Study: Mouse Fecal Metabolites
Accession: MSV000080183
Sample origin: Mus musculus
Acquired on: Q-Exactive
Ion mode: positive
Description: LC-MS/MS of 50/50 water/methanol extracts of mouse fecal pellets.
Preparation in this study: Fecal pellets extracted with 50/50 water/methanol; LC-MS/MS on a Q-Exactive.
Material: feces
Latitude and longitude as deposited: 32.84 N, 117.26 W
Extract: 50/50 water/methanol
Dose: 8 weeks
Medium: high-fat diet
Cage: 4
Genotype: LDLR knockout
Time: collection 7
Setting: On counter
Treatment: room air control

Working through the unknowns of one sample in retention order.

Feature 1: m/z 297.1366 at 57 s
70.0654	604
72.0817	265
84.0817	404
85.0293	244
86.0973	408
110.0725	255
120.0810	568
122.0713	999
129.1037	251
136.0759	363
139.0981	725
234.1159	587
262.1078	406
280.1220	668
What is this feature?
Fragments with one fitting formula: 120.0810 C8H10N+, 86.0973 C5H12N+, 85.0293 C4H5O2+, 84.0817 C5H10N+, 72.0817 C4H10N+, 70.0654 C4H8N+. Commonly read as 120.0810 (phenylalanine immonium), 86.0973 (leucine or isoleucine immonium), 84.0817 (lysine or pipecolate immonium), though other structures fit.

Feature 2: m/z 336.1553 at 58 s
70.0654	502	C4H8N+
72.0809	222	C4H10N+
74.0604	172	C3H8NO+
84.0810	178	C5H10N+
86.0965	454	C5H12N+
116.0706	364	C5H10NO2+
120.0808	999	C8H10N+
127.0502	245	C5H7N2O2+
155.0473	187	C9H8NaO+ (loss of C5H15N3O4)
172.0747	217
177.1025	487	C10H13N2O+ (loss of C4H10NNaO4)
188.0710	306	C11H10NO2+ (loss of C3H13N2NaO3)
229.0971	244	C13H13N2O2+ (loss of CH10NNaO3)
274.1187	171
Annotation?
Ion formula probably C14H23N3NaO5+. Another ion of the same compound would help confirm this. (p = 0.62)

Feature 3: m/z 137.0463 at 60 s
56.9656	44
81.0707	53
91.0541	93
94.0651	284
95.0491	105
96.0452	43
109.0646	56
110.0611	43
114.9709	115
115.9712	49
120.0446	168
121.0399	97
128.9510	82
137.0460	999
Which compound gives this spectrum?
Ion formula probably C5H5N4O+. This scan alone may not settle the call.
